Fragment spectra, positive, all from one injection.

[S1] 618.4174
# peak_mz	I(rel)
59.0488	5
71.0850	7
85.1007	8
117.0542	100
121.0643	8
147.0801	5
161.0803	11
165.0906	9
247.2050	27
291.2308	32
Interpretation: [M+NH4]+ of C32H56O10; a weak lead is CCCCCCCCCc1ccc(OCCOCCOCCOCCOCCOCCOCCOCC(=O)OC)cc1 or something close to it. Class: Phenol ethers. Confidence 0.53. Retention 1196 s.
Peak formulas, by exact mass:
- 59.0488 C3H7O+
- 71.0850 C5H11+
- 85.1007 C6H13+
- 117.0542 C5H9O3+
- 121.0643 C8H9O+
- 147.0801 C10H11O+
- 161.0803 C7H13O4+
- 165.0906 C10H13O2+
- 247.2050 C17H27O+
- 291.2308 C19H31O2+
Candidates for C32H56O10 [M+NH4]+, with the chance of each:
- CCCCCCCCCc1ccc(OCCOCCOCCOCCOCCOCCOCCOCC(=O)OC)cc1, p=35%
- CCCCCCCCCc1ccc(OCCOCCOCCOCCOCCOCCOCCOCCC(=O)O)cc1, p=7%
- something else, p=58%

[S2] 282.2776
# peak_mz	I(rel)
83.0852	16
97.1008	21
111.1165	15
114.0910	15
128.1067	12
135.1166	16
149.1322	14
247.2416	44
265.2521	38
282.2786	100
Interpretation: A weak lead: FA 18:1 amide, C18H35NO, [M+H]+. Confidence 0.51. Retention 1218 s.
Peak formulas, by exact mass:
- 83.0852 C6H11+
- 97.1008 C7H13+
- 111.1165 C8H15+
- 114.0910 C6H12NO+
- 128.1067 C7H14NO+
- 135.1166 C10H15+
- 149.1322 C11H17+
- 247.2416 C18H31+ (H2O + NH3 lost)
- 265.2521 C18H33O+ (NH3 lost)
- 282.2786 C18H36NO+ precursor

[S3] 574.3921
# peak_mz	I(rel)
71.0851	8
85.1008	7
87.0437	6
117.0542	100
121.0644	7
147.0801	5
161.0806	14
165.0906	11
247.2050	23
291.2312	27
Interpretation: [M+NH4]+ of C30H52O9; a weak lead is CCCCCCCCCc1ccc(OCCOCCOCCOCCOCCOCCOCC(=O)OC)cc1 or something close to it. Class: Phenol ethers. Confidence 0.53. Retention 1200 s.
Peak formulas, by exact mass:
- 71.0851 C5H11+
- 85.1008 C6H13+
- 87.0437 C4H7O2+
- 117.0542 C5H9O3+
- 121.0644 C8H9O+
- 147.0801 C10H11O+
- 161.0806 C7H13O4+
- 165.0906 C10H13O2+
- 247.2050 C17H27O+
- 291.2312 C19H31O2+
Candidates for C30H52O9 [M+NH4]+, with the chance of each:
- CCCCCCCCCc1ccc(OCCOCCOCCOCCOCCOCCOCC(=O)OC)cc1, p=41%
- CCCCCCCCCc1ccc(OCCOCCOCCOCCOCCOCCOCCC(=O)O)cc1, p=19%
- something else, p=40%

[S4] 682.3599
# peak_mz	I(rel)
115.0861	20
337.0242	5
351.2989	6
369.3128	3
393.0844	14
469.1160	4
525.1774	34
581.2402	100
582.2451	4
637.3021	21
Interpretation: Losses from the precursor: C2H7N to 637.3021. Low-mass fragments fit 115.0861 C5H11N2O+. No formula scored well. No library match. Retention 1238 s.

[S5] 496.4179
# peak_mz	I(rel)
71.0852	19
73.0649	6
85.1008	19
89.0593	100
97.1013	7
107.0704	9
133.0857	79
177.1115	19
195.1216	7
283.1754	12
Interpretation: [M+NH4]+ of C26H54O7; a weak lead is 3,6,9,12,15,18-Hexaoxadotriacontan-1-ol, CCCCCCCCCCCCCCOCCOCCOCCOCCOCCOCCO or something close to it. Class: Organooxygen compounds. Confidence 0.56. Retention 1235 s.
Peak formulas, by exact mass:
- 71.0852 C5H11+
- 73.0649 C4H9O+
- 85.1008 C6H13+
- 97.1013 C7H13+
- 107.0704 C4H11O3+
- 195.1216 C8H19O5+
Candidates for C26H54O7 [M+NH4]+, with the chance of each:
- 3,6,9,12,15,18-Hexaoxadotriacontan-1-ol, CCCCCCCCCCCCCCOCCOCCOCCOCCOCCOCCO, p=56%
- something else, p=44%

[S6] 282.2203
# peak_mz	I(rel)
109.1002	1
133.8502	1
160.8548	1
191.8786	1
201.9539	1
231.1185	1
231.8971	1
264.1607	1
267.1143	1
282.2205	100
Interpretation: Tentative composition C20H28N+. This scan alone may not settle the call. Retention 1250 s.

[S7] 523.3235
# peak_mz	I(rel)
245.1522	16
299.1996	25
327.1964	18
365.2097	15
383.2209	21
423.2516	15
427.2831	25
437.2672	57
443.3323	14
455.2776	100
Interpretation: Ion C29H47O8+, likely [M+H]+ of C29H46O8; structure open. Confidence 0.87. Retention 1222 s.
Peak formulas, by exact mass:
- 245.1522 C16H21O2+
- 299.1996 C20H27O2+
- 423.2516 C27H35O4+
- 427.2831 C27H39O4+ (C2H8O4 lost)
- 437.2672 C28H37O4+ (CH10O4 lost)
- 455.2776 C28H39O5+ (CH8O3 lost)

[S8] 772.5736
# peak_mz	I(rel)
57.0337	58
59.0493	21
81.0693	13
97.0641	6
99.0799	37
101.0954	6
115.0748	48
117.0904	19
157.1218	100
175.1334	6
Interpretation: Ion C39H82NO13+, likely [M+NH4]+ of C39H78O13; structure open. Confidence 0.82. Retention 1188 s.
Peak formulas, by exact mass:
- 57.0337 C3H5O+
- 59.0493 C3H7O+
- 81.0693 C6H9+
- 97.0641 C6H9O+
- 99.0799 C6H11O+
- 101.0954 C6H13O+
- 115.0748 C6H11O2+
- 117.0904 C6H13O2+
- 157.1218 C9H17O2+
Candidates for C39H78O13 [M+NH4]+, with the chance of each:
- C=CCOCC(C)OCC(C)OCC(C)OCC(C)OCC(C)OCC(C)OCC(C)OCC(C)OCC(C)OCC(C)OCC(C)OCC(C)O (in silico), p=13%
- C=CCOC(C)COC(C)COC(C)COC(C)COC(C)COC(C)COC(C)COC(C)COC(C)COC(C)COC(C)COC(C)CO (in silico), p=6%
- something else, p=81%

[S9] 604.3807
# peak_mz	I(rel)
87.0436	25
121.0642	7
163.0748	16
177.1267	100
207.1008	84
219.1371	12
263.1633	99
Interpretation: Likely Cc1cc(CCC(=O)OCCOCCOCCOC(=O)CCc2cc(C)c(O)c(C(C)(C)C)c2)cc(C(C)(C)C)c1O (C34H50O8, [M+NH4]+). Class: Benzene and substituted derivatives. Confidence 0.84. Retention 1181 s.
Peak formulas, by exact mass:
- 87.0436 C4H7O2+
- 121.0642 C8H9O+
- 163.0748 C10H11O2+
- 177.1267 C12H17O+ (*Cc1cc(C)c(O)c(C(C)(C)C)c1)
- 207.1008 C12H15O3+
- 219.1371 C14H19O2+ (*C(=O)CCc1cc(C)c(O)c(C(C)(C)C)c1)
- 263.1633 C16H23O3+ (*CCOC(=O)CCc1cc(C)c(O)c(C(C)(C)C)c1)
Candidates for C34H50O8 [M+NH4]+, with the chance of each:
- Cc1cc(CCC(=O)OCCOCCOCCOC(=O)CCc2cc(C)c(O)c(C(C)(C)C)c2)cc(C(C)(C)C)c1O, p=84%
- something else, p=16%

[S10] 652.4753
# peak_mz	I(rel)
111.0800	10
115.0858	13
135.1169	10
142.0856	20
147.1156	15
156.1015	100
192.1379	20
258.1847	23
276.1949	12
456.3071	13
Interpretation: Tentative composition C37H66NO8+. Confidence 0.81. Retention 1248 s.
Peak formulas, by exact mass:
- 111.0800 C7H11O+
- 135.1169 C10H15+
- 142.0856 C7H12NO2+
- 147.1156 C11H15+
- 156.1015 C8H14NO2+
- 192.1379 C12H18NO+
- 258.1847 C17H24NO+
- 276.1949 C17H26NO2+
- 456.3071 C25H44O7+•

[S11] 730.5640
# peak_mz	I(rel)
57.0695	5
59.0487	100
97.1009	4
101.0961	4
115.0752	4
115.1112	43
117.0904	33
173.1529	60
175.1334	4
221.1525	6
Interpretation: Ion C37H80NO12+, likely [M+NH4]+ of C37H76O12; structure open. Class: Organooxygen compounds. Confidence 0.86. Retention 1219 s.
Peak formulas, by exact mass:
- 57.0695 C4H9+
- 59.0487 C3H7O+
- 101.0961 C6H13O+
- 115.1112 C7H15O+
- 117.0904 C6H13O2+
- 173.1529 C10H21O2+
- 221.1525 C14H21O2+
Candidates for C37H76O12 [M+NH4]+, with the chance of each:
- CCCCOCC(C)OCC(C)OCC(C)OCC(C)OCC(C)OCC(C)OCC(C)OCC(C)OCC(C)OCC(C)OCC(C)O, p=35%
- CCCCOC(C)COC(C)COC(C)COC(C)COC(C)COC(C)COC(C)COC(C)COC(C)COC(C)COC(C)CO, p=20%
- CCCCOCCCOCCCOCCCOCCCOCCCOCCCOCCCOCCCOCCCOCCCOCCCO, p=3%
- something else, p=42%

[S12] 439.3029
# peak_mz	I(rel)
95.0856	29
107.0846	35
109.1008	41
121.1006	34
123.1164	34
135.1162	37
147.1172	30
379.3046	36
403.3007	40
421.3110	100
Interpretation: Tentative composition C25H43O6+. Retention 1170 s.

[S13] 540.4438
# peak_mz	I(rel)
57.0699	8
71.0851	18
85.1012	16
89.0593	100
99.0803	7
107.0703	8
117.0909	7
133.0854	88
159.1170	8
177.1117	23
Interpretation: [M+NH4]+ of C28H58O8; a weak lead is CCCCCCCCCCCCCCOCCOCCOCCOCCOCCOCCOCCO or something close to it. Class: Organooxygen compounds. Confidence 0.51. Retention 1233 s.
Peak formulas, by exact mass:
- 57.0699 C4H9+
- 71.0851 C5H11+
- 85.1012 C6H13+
- 99.0803 C6H11O+
- 107.0703 C4H11O3+
- 117.0909 C6H13O2+
- 159.1170 C12H15+
Candidates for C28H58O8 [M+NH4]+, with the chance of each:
- CCCCCCCCCCCCCCOCCOCCOCCOCCOCCOCCOCCO, p=51%
- something else, p=49%

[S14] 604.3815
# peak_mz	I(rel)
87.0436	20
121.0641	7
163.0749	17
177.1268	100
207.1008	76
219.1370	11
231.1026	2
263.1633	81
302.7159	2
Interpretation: Likely Cc1cc(CCC(=O)OCCOCCOCCOC(=O)CCc2cc(C)c(O)c(C(C)(C)C)c2)cc(C(C)(C)C)c1O (C34H50O8, [M+NH4]+). Class: Benzene and substituted derivatives. Confidence 0.84. Retention 1229 s.
Peak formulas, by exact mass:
- 87.0436 C4H7O2+
- 121.0641 C8H9O+
- 163.0749 C10H11O2+
- 177.1268 C12H17O+ (*Cc1cc(C)c(O)c(C(C)(C)C)c1)
- 207.1008 C12H15O3+
- 219.1370 C14H19O2+ (*C(=O)CCc1cc(C)c(O)c(C(C)(C)C)c1)
- 263.1633 C16H23O3+ (*CCOC(=O)CCc1cc(C)c(O)c(C(C)(C)C)c1)
Candidates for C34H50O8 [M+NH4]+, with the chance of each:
- Cc1cc(CCC(=O)OCCOCCOCCOC(=O)CCc2cc(C)c(O)c(C(C)(C)C)c2)cc(C(C)(C)C)c1O, p=84%
- something else, p=16%

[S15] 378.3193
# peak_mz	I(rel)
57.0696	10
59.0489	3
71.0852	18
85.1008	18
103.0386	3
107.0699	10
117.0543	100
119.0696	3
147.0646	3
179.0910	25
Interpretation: [M+NH4]+ of C20H40O5; a weak lead is methyl 2-[2-(2-tridecoxyethoxy)ethoxy]acetate, CCCCCCCCCCCCCOCCOCCOCC(=O)OC or something close to it. Confidence 0.53. Retention 1226 s.
Peak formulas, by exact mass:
- 57.0696 C4H9+
- 71.0852 C5H11+
- 85.1008 C6H13+
- 107.0699 C4H11O3+
- 117.0543 C5H9O3+
- 179.0910 C7H15O5+
Candidates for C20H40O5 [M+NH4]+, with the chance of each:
- methyl 2-[2-(2-tridecoxyethoxy)ethoxy]acetate, CCCCCCCCCCCCCOCCOCCOCC(=O)OC, p=53%
- something else, p=47%

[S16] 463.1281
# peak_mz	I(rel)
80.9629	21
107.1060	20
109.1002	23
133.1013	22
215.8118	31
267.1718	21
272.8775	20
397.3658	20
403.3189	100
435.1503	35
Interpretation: No formula scored well. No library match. Retention 1203 s.

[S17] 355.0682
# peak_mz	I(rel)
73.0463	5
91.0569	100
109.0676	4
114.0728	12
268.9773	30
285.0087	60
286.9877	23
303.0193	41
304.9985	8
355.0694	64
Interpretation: Reads as siloxane background ion. This scan alone may not settle the call. Confidence 0.93. Retention 1205 s.

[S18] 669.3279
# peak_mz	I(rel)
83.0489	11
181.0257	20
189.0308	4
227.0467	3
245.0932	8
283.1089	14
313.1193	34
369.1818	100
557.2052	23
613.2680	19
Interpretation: Tentative composition C34H55O9P2+. This spectrum alone may not be enough to confirm it. Confidence 0.64. Retention 1235 s.
Peak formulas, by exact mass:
- 83.0489 C5H7O+
- 181.0257 C5H10O5P+
- 189.0308 C7H10O4P+
- 245.0932 C11H18O4P+
- 283.1089 C14H20O4P+
- 313.1193 C15H22O5P+
- 369.1818 C19H30O5P+
- 557.2052 C26H39O9P2+
- 613.2680 C30H47O9P2+ (C4H8 lost)
Candidates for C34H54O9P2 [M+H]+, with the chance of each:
- COP(=O)(OCC1(CO)COP(=O)(Oc2ccc(C(C)(C)C)cc2C(C)(C)C)OC1)Oc1ccc(C(C)(C)C)cc1C(C)(C)C (in silico), p=10%
- something else, p=90%

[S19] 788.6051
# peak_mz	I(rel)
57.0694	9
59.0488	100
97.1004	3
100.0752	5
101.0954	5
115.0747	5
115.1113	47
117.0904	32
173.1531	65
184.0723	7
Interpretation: Ion C40H86NO13+, likely [M+NH4]+ of C40H82O13; structure open. Class: Organooxygen compounds. Confidence 0.85. Retention 1240 s.
Peak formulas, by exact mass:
- 57.0694 C4H9+
- 59.0488 C3H7O+
- 101.0954 C6H13O+
- 115.0747 C6H11O2+
- 115.1113 C7H15O+
- 117.0904 C6H13O2+
- 173.1531 C10H21O2+
Candidates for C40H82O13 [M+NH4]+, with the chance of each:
- CCCCOCC(C)OCC(C)OCC(C)OCC(C)OCC(C)OCC(C)OCC(C)OCC(C)OCC(C)OCC(C)OCC(C)OCC(C)O, p=40%
- CCCCOC(C)COC(C)COC(C)COC(C)COC(C)COC(C)COC(C)COC(C)COC(C)COC(C)COC(C)COC(C)CO, p=26%
- something else, p=34%

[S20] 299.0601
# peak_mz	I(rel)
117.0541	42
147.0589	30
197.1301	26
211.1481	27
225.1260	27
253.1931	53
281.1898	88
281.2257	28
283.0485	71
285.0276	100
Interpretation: Tentative composition C12H16N2O3PS+. Retention 1203 s.

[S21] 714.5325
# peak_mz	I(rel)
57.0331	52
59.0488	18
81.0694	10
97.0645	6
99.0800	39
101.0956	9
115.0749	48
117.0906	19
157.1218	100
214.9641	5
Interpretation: Tentative composition C36H76NO12+. Confidence 0.57. Retention 1163 s.
Peak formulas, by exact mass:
- 57.0331 C3H5O+
- 59.0488 C3H7O+
- 81.0694 C6H9+
- 97.0645 C6H9O+
- 99.0800 C6H11O+
- 101.0956 C6H13O+
- 115.0749 C6H11O2+
- 117.0906 C6H13O2+
- 157.1218 C9H17O2+
Candidates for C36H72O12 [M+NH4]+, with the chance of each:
- C=CCOCC(C)OCC(C)OCC(C)OCC(C)OCC(C)OCC(C)OCC(C)OCC(C)OCC(C)OCC(C)OCC(C)O (in silico), p=14%
- something else, p=86%

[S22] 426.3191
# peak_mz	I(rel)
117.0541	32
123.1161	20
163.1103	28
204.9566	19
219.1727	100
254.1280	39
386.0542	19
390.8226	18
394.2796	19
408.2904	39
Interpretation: Tentative composition C24H44NO5+. Retention 1212 s.

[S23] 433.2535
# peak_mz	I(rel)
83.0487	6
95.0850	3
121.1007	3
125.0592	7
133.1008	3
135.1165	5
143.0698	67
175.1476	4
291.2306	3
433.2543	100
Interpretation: Ion C23H38NaO6+, likely [M+Na]+ of C23H38O6; structure open. Another ion of the same compound would help confirm this. Confidence 0.70. Retention 1159 s.
Peak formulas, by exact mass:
- 83.0487 C5H7O+
- 95.0850 C7H11+
- 121.1007 C9H13+
- 125.0592 C7H9O2+
- 133.1008 C10H13+
- 135.1165 C10H15+
- 143.0698 C7H11O3+
- 175.1476 C13H19+
- 433.2543 C23H38NaO6+ precursor

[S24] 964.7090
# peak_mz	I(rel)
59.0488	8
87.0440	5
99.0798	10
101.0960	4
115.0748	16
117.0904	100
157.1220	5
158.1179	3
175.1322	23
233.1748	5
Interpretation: Likely CC(O)COC(C)COC(C)COC(C)COC(C)COC(C)COC(C)COC(C)COC(C)COC(C)COC(C)COC(C)COC(C)COC(C)COC(C)COC(C)CO (C48H98O17, [M+NH4]+). Class: Organooxygen compounds. Confidence 0.74. Retention 1171 s.
Peak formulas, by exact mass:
- 59.0488 C3H7O+
- 87.0440 C4H7O2+
- 99.0798 C6H11O+
- 101.0960 C6H13O+
- 115.0748 C6H11O2+
- 117.0904 C6H13O2+
- 157.1220 C9H17O2+
- 175.1322 C9H19O3+
- 233.1748 C12H25O4+
Candidates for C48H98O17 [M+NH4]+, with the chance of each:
- CC(O)COC(C)COC(C)COC(C)COC(C)COC(C)COC(C)COC(C)COC(C)COC(C)COC(C)COC(C)COC(C)COC(C)COC(C)COC(C)CO, p=74%
- something else, p=26%

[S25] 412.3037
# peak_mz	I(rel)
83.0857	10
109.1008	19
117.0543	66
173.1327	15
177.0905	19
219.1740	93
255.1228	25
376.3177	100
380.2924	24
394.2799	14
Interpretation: Tentative composition C23H42NO5+. This scan alone may not settle the call. Confidence 0.75. Retention 1211 s.
Peak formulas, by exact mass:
- 83.0857 C6H11+
- 109.1008 C8H13+
- 117.0543 C5H9O3+
- 173.1327 C13H17+
- 177.0905 C11H13O2+
- 219.1740 C15H23O+

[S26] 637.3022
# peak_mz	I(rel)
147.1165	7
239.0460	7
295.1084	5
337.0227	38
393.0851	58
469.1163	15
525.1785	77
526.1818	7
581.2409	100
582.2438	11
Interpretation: Tentative composition C33H51O8P2+. Confidence 0.58. Retention 1237 s.
Peak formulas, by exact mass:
- 147.1165 C11H15+
- 239.0460 C11H12O4P+
- 295.1084 C15H20O4P+
- 337.0227 C11H15O8P2+
- 393.0851 C15H23O8P2+
- 469.1163 C21H27O8P2+
- 525.1785 C25H35O8P2+
- 581.2409 C29H43O8P2+ (C4H8 lost)
Candidates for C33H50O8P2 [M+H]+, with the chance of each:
- CC(C)(C)c1ccc(OP2(=O)OCC3(CO2)COP(=O)(Oc2ccc(C(C)(C)C)cc2C(C)(C)C)OC3)c(C(C)(C)C)c1, p=47%
- something else, p=53%

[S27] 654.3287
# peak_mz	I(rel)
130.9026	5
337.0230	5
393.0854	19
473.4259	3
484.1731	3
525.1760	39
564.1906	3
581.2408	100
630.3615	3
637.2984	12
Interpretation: [M+NH4]+ of C33H50O8P2; best candidate, uncertain: CC(C)(C)c1ccc(OP2(=O)OCC3(CO2)COP(=O)(Oc2ccc(C(C)(C)C)cc2C(C)(C)C)OC3)c(C(C)(C)C)c1. This scan alone may not settle the call. Confidence 0.66. Retention 1238 s.
Peak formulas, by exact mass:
- 337.0230 C11H15O8P2+
- 393.0854 C15H23O8P2+
- 581.2408 C29H43O8P2+ (C4H11N lost)
Candidates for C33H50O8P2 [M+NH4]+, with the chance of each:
- CC(C)(C)c1ccc(OP2(=O)OCC3(CO2)COP(=O)(Oc2ccc(C(C)(C)C)cc2C(C)(C)C)OC3)c(C(C)(C)C)c1, p=66%
- something else, p=34%

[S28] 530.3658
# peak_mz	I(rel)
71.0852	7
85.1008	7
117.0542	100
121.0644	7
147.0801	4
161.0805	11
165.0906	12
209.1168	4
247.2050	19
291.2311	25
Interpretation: [M+NH4]+ of C28H48O8; a weak lead is CCCCCCCCCc1ccc(OCCOCCOCCOCCOCCOCC(=O)OC)cc1 or something close to it. Confidence 0.52. Retention 1201 s.
Peak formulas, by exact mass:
- 71.0852 C5H11+
- 85.1008 C6H13+
- 117.0542 C5H9O3+
- 121.0644 C8H9O+
- 161.0805 C7H13O4+
- 165.0906 C10H13O2+
- 209.1168 C12H17O3+
- 247.2050 C17H27O+
- 291.2311 C19H31O2+
Candidates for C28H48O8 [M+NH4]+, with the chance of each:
- CCCCCCCCCc1ccc(OCCOCCOCCOCCOCCOCC(=O)OC)cc1, p=27%
- CCCCCCC(C)(C)c1ccc(OCCOCCOCCOCCOCCOCC(=O)OC)cc1 (in silico), p=9%
- something else, p=64%

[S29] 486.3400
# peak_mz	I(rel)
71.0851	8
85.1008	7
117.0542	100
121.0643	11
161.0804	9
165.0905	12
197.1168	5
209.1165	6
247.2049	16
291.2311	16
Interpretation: [M+NH4]+ of C26H44O7; a weak lead is CCCCCCCCCc1ccc(OCCOCCOCCOCCOCC(=O)OC)cc1 or something close to it. Confidence 0.51. Retention 1203 s.
Peak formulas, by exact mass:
- 71.0851 C5H11+
- 85.1008 C6H13+
- 117.0542 C5H9O3+
- 121.0643 C8H9O+
- 161.0804 C7H13O4+
- 165.0905 C10H13O2+
- 197.1168 C11H17O3+
- 209.1165 C12H17O3+
- 247.2049 C17H27O+
- 291.2311 C19H31O2+

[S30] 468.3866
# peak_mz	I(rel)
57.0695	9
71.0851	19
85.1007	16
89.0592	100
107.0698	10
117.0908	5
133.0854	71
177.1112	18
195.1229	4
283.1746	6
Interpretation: [M+NH4]+ of C24H50O7; a weak lead is Hexaethylene glycol monododecyl ether, CCCCCCCCCCCCOCCOCCOCCOCCOCCOCCO or something close to it. Confidence 0.55. Retention 1173 s.
Peak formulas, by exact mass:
- 57.0695 C4H9+
- 71.0851 C5H11+
- 85.1007 C6H13+
- 107.0698 C4H11O3+
- 117.0908 C6H13O2+
- 195.1229 C8H19O5+
- 283.1746 C12H27O7+
Candidates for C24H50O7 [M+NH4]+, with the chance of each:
- Hexaethylene glycol monododecyl ether, CCCCCCCCCCCCOCCOCCOCCOCCOCCOCCO, p=55%
- something else, p=45%

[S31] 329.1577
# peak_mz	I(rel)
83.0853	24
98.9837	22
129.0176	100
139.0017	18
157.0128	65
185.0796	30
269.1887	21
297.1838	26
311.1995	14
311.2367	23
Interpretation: Tentative composition C16H25O7+. Confidence 0.81. Retention 1186 s.
Peak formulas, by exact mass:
- 83.0853 C6H11+
- 129.0176 C5H5O4+
- 157.0128 C6H5O5+
- 185.0796 C9H13O4+

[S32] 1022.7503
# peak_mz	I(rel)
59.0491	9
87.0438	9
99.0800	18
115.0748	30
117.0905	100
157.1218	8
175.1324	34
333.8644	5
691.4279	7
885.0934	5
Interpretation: [M+NH4]+ of C51H104O18; best candidate, uncertain: CC(O)COC(C)COC(C)COC(C)COC(C)COC(C)COC(C)COC(C)COC(C)COC(C)COC(C)COC(C)COC(C)COC(C)COC(C)COC(C)COC(C)CO. Confidence 0.56. Retention 1196 s.
Peak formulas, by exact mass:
- 59.0491 C3H7O+
- 87.0438 C4H7O2+
- 99.0800 C6H11O+
- 115.0748 C6H11O2+
- 117.0905 C6H13O2+
- 157.1218 C9H17O2+
- 175.1324 C9H19O3+
Candidates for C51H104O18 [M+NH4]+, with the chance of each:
- CC(O)COC(C)COC(C)COC(C)COC(C)COC(C)COC(C)COC(C)COC(C)COC(C)COC(C)COC(C)COC(C)COC(C)COC(C)COC(C)COC(C)CO, p=56%
- something else, p=44%

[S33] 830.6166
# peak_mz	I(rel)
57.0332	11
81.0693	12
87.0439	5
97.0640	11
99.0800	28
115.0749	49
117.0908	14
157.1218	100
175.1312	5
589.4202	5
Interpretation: Tentative composition C42H88NO14+. Confidence 0.63. Retention 1211 s.
Peak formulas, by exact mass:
- 57.0332 C3H5O+
- 81.0693 C6H9+
- 87.0439 C4H7O2+
- 97.0640 C6H9O+
- 99.0800 C6H11O+
- 115.0749 C6H11O2+
- 117.0908 C6H13O2+
- 157.1218 C9H17O2+
Candidates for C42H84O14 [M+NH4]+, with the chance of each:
- C=CCOCC(C)OCC(C)OCC(C)OCC(C)OCC(C)OCC(C)OCC(C)OCC(C)OCC(C)OCC(C)OCC(C)OCC(C)OCC(C)O (in silico), p=15%
- something else, p=85%

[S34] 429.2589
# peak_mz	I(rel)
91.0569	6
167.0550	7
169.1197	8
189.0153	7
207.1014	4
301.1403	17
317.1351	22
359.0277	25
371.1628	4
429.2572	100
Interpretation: Reads as siloxane background ion. Confidence 0.95. Retention 1201 s.

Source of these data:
Source given for the study: environmental samples
Instrument: LTQ Orbitrap Elite
Extract: solid phase extraction, PPL 200 mg
Material: bulk seawater dissolved organic matter
Data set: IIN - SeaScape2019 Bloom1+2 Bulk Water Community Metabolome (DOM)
Keywords: Exometabolome, DOM, non-targeted Metabolomics, Ocean Community Metabolome
Repository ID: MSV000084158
